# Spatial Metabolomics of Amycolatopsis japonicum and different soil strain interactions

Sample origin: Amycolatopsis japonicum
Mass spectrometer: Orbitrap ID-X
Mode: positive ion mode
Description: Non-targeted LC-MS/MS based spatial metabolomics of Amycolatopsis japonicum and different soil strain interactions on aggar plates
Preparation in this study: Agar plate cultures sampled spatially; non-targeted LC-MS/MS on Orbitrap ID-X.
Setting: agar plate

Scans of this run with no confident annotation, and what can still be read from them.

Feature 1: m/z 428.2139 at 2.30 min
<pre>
84.0447 / 326 C4H6NO+
86.0967 / 999 C5H12N+
101.0713 / 77 C4H9N2O+
136.0626 / 189 C7H8N2O+•
143.0823 / 77 C6H11N2O2+
169.0619 / 134
170.0936 / 55
171.0776 / 188
193.0617 / 77
221.0577 / 165 C13H7N3O+•
223.1096 / 301 C14H13N3+•
238.0842 / 146 C12H14O5+•
280.0956 / 57
297.1222 / 156 C17H17N2O3+
</pre>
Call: Best ion formula, uncertain: C18H30N5O7+. This ion alone may not settle the call.

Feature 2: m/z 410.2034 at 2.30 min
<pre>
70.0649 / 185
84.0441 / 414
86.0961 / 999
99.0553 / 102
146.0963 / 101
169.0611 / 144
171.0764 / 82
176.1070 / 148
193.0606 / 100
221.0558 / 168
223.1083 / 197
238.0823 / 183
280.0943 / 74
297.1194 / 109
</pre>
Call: By mass alone: 171.0764 C7H11N2O3+, 169.0611 C7H9N2O3+, 146.0963 C10H12N+, 99.0553 C4H7N2O+, 86.0961 C5H12N+, 84.0441 C4H6NO+, 70.0649 C4H8N+. Possible markers: 86.0961 (leucine or isoleucine immonium), 84.0441 (glutamate or glutamine fragment), 70.0649 (proline immonium). Ranked ion formulas (unconfirmed): C18H28N5O6+ (score 0.12, explains 87%). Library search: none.

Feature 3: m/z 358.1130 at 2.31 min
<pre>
70.0649 / 500 C4H8N+
84.0443 / 230 C4H6NO+
86.0962 / 999 C5H12N+
116.0705 / 717 C5H10NO2+
164.0702 / 147 C9H10NO2+
182.0813 / 359 C9H12NO3+
210.0764 / 657 C10H12NO4+
215.1393 / 250
220.0974 / 507 C12H14NO3+
228.0869 / 298 C10H14NO5+
248.0921 / 494 C13H14NO4+
266.1026 / 686 C13H16NO5+ loss of C2H4O4
294.0976 / 470 C14H16NO6+ loss of CH2O2 + H2O
312.1087 / 199
</pre>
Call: C15H20NO9+; most likely C15H19NO9 as [M+H]+. No structure assigned.

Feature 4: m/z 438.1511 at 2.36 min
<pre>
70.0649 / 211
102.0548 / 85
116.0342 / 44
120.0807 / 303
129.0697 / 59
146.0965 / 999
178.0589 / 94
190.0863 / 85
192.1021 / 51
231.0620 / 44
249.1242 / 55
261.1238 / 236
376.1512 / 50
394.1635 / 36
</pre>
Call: By mass alone: 146.0965 C10H12N+, 129.0697 C10H9+, 120.0807 C8H10N+, 102.0548 C4H8NO2+, 70.0649 C4H8N+. Possible markers: 120.0807 (phenylalanine immonium), 70.0649 (proline immonium). Formula: undetermined. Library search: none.

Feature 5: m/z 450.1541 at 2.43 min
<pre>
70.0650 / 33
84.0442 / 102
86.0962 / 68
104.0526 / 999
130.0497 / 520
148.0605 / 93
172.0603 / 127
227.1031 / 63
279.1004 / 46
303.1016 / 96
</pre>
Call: By mass alone: 172.0603 C7H10NO4+, 148.0605 C5H10NO4+, 130.0497 C5H8NO3+, 86.0962 C5H12N+, 84.0442 C4H6NO+. Ranked ion formulas (unconfirmed): C17H28N3O9S+ (score 0.41, explains 86%). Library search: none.

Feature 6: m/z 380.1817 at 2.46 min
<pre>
70.0650 / 169 C4H8N+
72.0806 / 160 C4H10N+
88.0391 / 452 C3H6NO2+
88.0754 / 118 C4H10NO+
95.0601 / 140 C5H7N2+
120.0807 / 999 C8H10N+
122.0711 / 120 C6H8N3+
132.0808 / 637 C9H10N+
134.0811 / 195 C5H12NO3+
134.0964 / 152 C9H12N+
146.0966 / 534 C10H12N+
189.0740 / 144
247.1079 / 121 C13H15N2O3+
261.1242 / 103
</pre>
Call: Tentatively Phe-Asp-Val, CC(C)C(NC(=O)C(CC(=O)O)NC(=O)C(N)Cc1ccccc1)C(=O)O or a related isomer (C18H25N3O6, [M+H]+).

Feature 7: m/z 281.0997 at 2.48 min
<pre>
86.0961 / 232
87.0437 / 51 C4H7O2+
120.0655 / 51 C4H10NO3+
136.0617 / 999 C5H6N5+
162.0410 / 452 C6H4N5O+
</pre>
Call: [M+H]+ of C10H12N6O4; best candidate, uncertain: 3-hydroxy-2-(7H-purin-6-ylcarbamoylamino)butanoic acid, CC(O)C(NC(=O)Nc1ncnc2nc[nH]c12)C(=O)O.
Candidates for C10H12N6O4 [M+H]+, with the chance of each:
  64% 3-hydroxy-2-(7H-purin-6-ylcarbamoylamino)butanoic acid, CC(O)C(NC(=O)Nc1ncnc2nc[nH]c12)C(=O)O
  36% other

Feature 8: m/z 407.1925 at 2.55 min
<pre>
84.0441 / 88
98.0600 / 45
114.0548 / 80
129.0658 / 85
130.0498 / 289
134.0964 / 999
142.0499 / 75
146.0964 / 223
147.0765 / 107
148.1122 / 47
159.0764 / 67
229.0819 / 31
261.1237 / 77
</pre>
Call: Ranked ion formulas (unconfirmed): C19H27N4O6+ (score 0.84, explains 94%). If right, neutral C19H26N4O6, [M+H]+. Assuming C19H27N4O6+: peaks explained: 261.1237 C14H17N2O3+, 159.0764 C6H11N2O3+, 148.1122 C10H14N+, 147.0765 C5H11N2O3+, 146.0964 C10H12N+, 142.0499 C6H8NO3+, 134.0964 C9H12N+, 130.0498 C5H8NO3+, 129.0658 C5H9N2O2+, 114.0548 C5H8NO2+, 98.0600 C5H8NO+, 84.0441 C4H6NO+. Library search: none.

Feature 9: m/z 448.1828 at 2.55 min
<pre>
72.0806 / 73 C4H10N+
84.0442 / 83 C4H6NO+
86.0963 / 91 C5H12N+
132.0805 / 34
134.0963 / 822 C9H12N+
146.0965 / 149 C10H12N+
151.0584 / 32
187.1228 / 55 C12H15N2+
215.1183 / 999 C13H15N2O+
217.0829 / 42
247.1081 / 145 C13H15N2O3+
344.1626 / 69
388.1516 / 73
440.7749 / 36
</pre>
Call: Best ion formula, uncertain: C20H26N5O7+. This spectrum alone may not be enough to confirm it.
Candidates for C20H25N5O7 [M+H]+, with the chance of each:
  35% NC(Cc1cnc[nH]1)C(=O)NC(Cc1ccc(O)cc1)C(=O)NC(CCC(=O)O)C(=O)O
  65% other

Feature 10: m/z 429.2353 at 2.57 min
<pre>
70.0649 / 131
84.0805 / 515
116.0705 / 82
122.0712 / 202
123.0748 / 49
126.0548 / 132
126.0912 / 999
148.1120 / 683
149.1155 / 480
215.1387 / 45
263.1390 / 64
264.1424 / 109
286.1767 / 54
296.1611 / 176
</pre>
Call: By mass alone: 148.1120 C10H14N+, 126.0912 C7H12NO+, 126.0548 C6H8NO2+, 122.0712 C6H8N3+, 116.0705 C5H10NO2+, 84.0805 C5H10N+, 70.0649 C4H8N+. Possible markers: 84.0805 (lysine or pipecolate immonium). Formula: undetermined. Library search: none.

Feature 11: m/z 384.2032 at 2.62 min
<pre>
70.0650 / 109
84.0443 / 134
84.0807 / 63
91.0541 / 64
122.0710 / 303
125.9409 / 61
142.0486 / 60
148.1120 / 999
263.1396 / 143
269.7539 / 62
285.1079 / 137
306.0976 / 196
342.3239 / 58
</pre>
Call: Ranked ion formulas (unconfirmed): C20H26N5O3+ (score 0.66, explains 69%). If right, neutral C20H25N5O3, [M+H]+. Assuming C20H26N5O3+: assigned ions: 263.1396 C14H19N2O3+, 148.1120 C10H14N+, 122.0710 C6H8N3+, 91.0541 C7H7+, 84.0807 C5H10N+, 84.0443 C4H6NO+, 70.0650 C4H8N+. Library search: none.

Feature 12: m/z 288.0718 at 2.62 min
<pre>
84.0442 / 999 C4H6NO+
85.0282 / 306 C4H5O2+
97.0282 / 236 C5H5O2+
102.0547 / 114 C4H8NO2+
113.0231 / 377 C5H5O3+
124.0391 / 63 C6H6NO2+
130.0497 / 477 C5H8NO3+
134.0599 / 320 C8H8NO+
148.0602 / 91 C5H10NO4+
150.0549 / 157 C8H8NO2+
156.0654 / 140 C7H10NO3+
178.0503 / 86 C9H8NO3+
180.0657 / 72 C9H10NO3+
224.0559 / 94 C10H10NO5+ loss of CH2O2 + H2O
</pre>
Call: C11H14NO8+; most likely C11H13NO8 as [M+H]+. No structure assigned. Class: Carboxylic acids and derivatives.

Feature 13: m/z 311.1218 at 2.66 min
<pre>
70.0650 / 945 C4H8N+
72.0806 / 159 C4H10N+
84.0442 / 620 C4H6NO+
84.0807 / 60 C5H10N+
85.0284 / 80 C4H5O2+
89.8801 / 56
102.0548 / 178 C4H8NO2+
124.0752 / 59 C7H10NO+
130.0499 / 427 C5H8NO3+
148.0605 / 397 C5H10NO4+
167.0707 / 196 C9H11O3+
169.1338 / 366 C9H17N2O+
182.0497 / 999
209.9542 / 64
</pre>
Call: C12H20N2NaO6+; most likely C12H20N2O6 as [M+Na]+. No structure assigned. Class: Carboxylic acids and derivatives. This scan alone may not settle the call.
Candidates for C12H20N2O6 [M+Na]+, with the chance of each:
  17% CC(=O)NC(CCC(=O)NC(C(=O)O)C(C)C)C(=O)O (in silico)
  8% CCCC(NC(=O)CCC(NC(C)=O)C(=O)O)C(=O)O
  75% other

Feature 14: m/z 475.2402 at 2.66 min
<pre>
69.0698 / 83 C5H9+
72.0806 / 299 C4H10N+
86.0962 / 999 C5H12N+
102.0546 / 76 C4H8NO2+
118.0858 / 111 C5H12NO2+
183.1131 / 71 C9H15N2O2+
187.1080 / 72 C8H15N2O3+
201.1233 / 183 C9H17N2O3+
215.1032 / 80 C9H15N2O4+
215.1394 / 364 C10H19N2O3+
229.1182 / 204 C10H17N2O4+
233.1138 / 213 C9H17N2O5+
243.1339 / 224 C11H19N2O4+
261.1439 / 74 C11H21N2O5+
</pre>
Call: Best ion formula, uncertain: C20H35N4O9+.

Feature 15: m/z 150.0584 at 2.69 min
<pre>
53.0384 / 70 C4H5+ loss of CH7NO2S
56.0493 / 999 C3H6N+ loss of C2H6O2S
61.0104 / 725 C2H5S+ loss of C3H7NO2
67.9346 / 404
72.9367 / 81
74.0236 / 48 C2H4NO2+ loss of C3H8S
87.0262 / 99 C4H7S+ loss of CH5NO2
90.9475 / 61
94.0649 / 114
95.0487 / 59
102.0548 / 74 C4H8NO2+ loss of CH4S
104.0526 / 82 C4H10NS+ loss of CH2O2
122.0600 / 58
133.0325 / 64 C5H9O2S+ loss of NH3
</pre>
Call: Likely Methionine, CSCCC(N)C(=O)O (C5H11NO2S, [M+H]+). This scan alone may not settle the call.
Candidates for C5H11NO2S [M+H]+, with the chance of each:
  86% Methionine, CSCCC(N)C(=O)O
  14% other

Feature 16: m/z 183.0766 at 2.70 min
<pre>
56.9421 / 227
68.0492 / 236 C4H6N+
69.0332 / 275 C4H5O+
70.0649 / 212 C4H8N+
72.9369 / 552
86.0599 / 160 C4H8NO+ loss of C4H3NO2
87.0438 / 787 C4H7O2+ loss of C4H4N2O
90.9475 / 223
97.0394 / 720 C4H5N2O+ loss of C4H6O2
98.0598 / 115 C5H8NO+ loss of C3H3NO2
100.9568 / 89
113.9635 / 999
127.0504 / 97 C5H7N2O2+ loss of C3H4O
131.9742 / 108
</pre>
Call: Ion formula C8H11N2O3+; adduct and structure open.

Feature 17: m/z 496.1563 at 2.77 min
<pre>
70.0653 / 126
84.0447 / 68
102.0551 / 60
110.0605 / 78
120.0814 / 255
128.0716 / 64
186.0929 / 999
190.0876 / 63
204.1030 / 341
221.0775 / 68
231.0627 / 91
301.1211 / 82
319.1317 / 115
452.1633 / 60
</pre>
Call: By mass alone: 110.0605 C6H8NO+, 102.0551 C4H8NO2+, 84.0447 C4H6NO+, 70.0653 C4H8N+. Formula: undetermined. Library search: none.

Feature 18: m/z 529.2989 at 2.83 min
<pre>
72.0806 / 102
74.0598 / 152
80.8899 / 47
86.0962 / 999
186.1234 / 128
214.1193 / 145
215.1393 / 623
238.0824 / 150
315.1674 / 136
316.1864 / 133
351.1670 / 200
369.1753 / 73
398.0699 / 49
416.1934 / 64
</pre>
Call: By mass alone: 86.0962 C5H12N+, 74.0598 C3H8NO+, 72.0806 C4H10N+. Possible markers: 86.0962 (leucine or isoleucine immonium). Formula: undetermined. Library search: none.

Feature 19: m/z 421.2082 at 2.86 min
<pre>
70.0649 / 99 C4H8N+
100.0756 / 85 C5H10NO+
114.0548 / 71 C5H8NO2+
134.0964 / 999 C9H12N+
144.0655 / 196 C6H10NO3+
146.0965 / 259 C10H12N+
148.1121 / 100 C10H14N+
161.0921 / 309 C6H13N2O3+
173.0922 / 188 C7H13N2O3+
201.1022 / 69 C12H13N2O+
215.1182 / 115 C13H15N2O+
249.1237 / 148 C13H17N2O3+
261.1237 / 149 C14H17N2O3+
318.1818 / 92
</pre>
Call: Best ion formula, uncertain: C20H29N4O6+.

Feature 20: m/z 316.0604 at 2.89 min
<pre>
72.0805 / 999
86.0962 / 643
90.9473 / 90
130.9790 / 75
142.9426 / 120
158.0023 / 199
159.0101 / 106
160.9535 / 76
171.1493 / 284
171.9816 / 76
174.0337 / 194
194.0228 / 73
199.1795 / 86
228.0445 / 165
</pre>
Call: By mass alone: 86.0962 C5H12N+, 72.0805 C4H10N+. Possible markers: 86.0962 (leucine or isoleucine immonium). Ranked ion formulas (unconfirmed): C11H14N3O6S+ (score 0.25, explains 68%). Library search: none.

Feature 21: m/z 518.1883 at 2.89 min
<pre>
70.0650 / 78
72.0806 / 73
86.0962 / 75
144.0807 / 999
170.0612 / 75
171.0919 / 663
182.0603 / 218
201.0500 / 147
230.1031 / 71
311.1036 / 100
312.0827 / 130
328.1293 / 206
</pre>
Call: By mass alone: 171.0919 C11H11N2+, 144.0807 C10H10N+, 86.0962 C5H12N+, 72.0806 C4H10N+, 70.0650 C4H8N+. Formula: undetermined. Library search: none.

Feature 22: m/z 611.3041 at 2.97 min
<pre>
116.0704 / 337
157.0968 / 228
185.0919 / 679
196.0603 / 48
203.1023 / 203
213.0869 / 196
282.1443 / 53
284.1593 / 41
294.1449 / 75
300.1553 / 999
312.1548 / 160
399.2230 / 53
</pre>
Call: By mass alone: 157.0968 C7H13N2O2+, 116.0704 C5H10NO2+. Formula: undetermined. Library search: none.

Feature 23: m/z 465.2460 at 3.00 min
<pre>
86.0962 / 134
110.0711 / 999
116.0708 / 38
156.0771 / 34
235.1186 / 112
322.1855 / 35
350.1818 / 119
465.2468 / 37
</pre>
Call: By mass alone: 110.0711 C5H8N3+, 86.0962 C5H12N+. Possible markers: 110.0711 (histidine immonium). Ranked ion formulas (unconfirmed): C21H33N6O6+ (score 0.22, explains 95%). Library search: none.

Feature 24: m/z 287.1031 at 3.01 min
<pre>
68.0492 / 150 C4H6N+
84.0441 / 669 C4H6NO+
96.0444 / 45 C5H6NO+
114.0547 / 999 C5H8NO2+
130.0648 / 68 C9H8N+
142.0498 / 596 C6H8NO3+
</pre>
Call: C15H15N2O4+; most likely C15H14N2O4 as [M+H]+. No structure assigned.

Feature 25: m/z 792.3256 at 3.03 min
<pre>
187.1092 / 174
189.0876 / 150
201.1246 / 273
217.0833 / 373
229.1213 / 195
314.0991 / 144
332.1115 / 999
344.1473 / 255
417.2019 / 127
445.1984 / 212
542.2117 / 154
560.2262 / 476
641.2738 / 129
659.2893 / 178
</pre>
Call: Formula: undetermined. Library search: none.

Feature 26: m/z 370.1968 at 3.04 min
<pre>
68.0497 / 54 C4H6N+
70.0654 / 999 C4H8N+
84.0445 / 47 C4H6NO+
86.0966 / 49 C5H12N+
88.0396 / 102 C3H6NO2+
96.0449 / 55 C5H6NO+
102.0553 / 55 C4H8NO2+
114.0557 / 66 C5H8NO2+
144.1029 / 64
183.1140 / 225
211.1095 / 42
239.1046 / 94
273.1469 / 65
370.1984 / 38 precursor
</pre>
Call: C17H28N3O6+; most likely C17H27N3O6 as [M+H]+. No structure assigned. Class: Carboxylic acids and derivatives.

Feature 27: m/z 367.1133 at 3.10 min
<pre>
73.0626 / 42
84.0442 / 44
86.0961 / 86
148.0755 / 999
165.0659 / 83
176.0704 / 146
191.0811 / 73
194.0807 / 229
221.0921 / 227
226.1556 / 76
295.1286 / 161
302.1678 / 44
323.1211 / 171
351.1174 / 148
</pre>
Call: Ranked ion formulas (unconfirmed): C16H19N2O8+ (score 0.61, explains 75%). If right, neutral C16H18N2O8, [M+H]+. Assuming C16H19N2O8+: peaks explained: 295.1286 C14H19N2O5+, 221.0921 C11H13N2O3+, 194.0807 C10H12NO3+, 191.0811 C10H11N2O2+, 176.0704 C10H10NO2+, 165.0659 C8H9N2O2+, 148.0755 C9H10NO+, 86.0961 C5H12N+, 84.0442 C4H6NO+. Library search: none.

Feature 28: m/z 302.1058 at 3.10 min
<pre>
75.0260 / 999 C3H7S+
84.0444 / 132 C4H6NO+
85.0281 / 167 C4H5O2+
86.0963 / 125 C5H12N+
123.0679 / 75
124.0755 / 619 C7H10NO+
124.8981 / 53
126.0916 / 50 C7H12NO+
162.0912 / 186 C10H12NO+
208.0967 / 104 C11H14NO3+ loss of C2H6O2S
254.1024 / 558 C12H16NO5+ loss of CH4S
</pre>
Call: C13H20NO5S+; most likely C13H19NO5S as [M+H]+. No structure assigned.

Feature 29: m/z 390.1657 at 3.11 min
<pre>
70.0648 / 999 C4H8N+
84.0444 / 33
84.0807 / 58 C5H10N+
86.0961 / 96 C5H12N+
100.0394 / 38
116.0705 / 50 C5H10NO2+
120.0807 / 105 C8H10N+
130.0494 / 38
132.0806 / 181 C9H10N+
169.0970 / 123 C8H13N2O2+
201.1384 / 58 C13H17N2+
225.0868 / 69 C10H13N2O4+
233.0934 / 44
</pre>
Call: Best ion formula, uncertain: C19H24N3O6+.
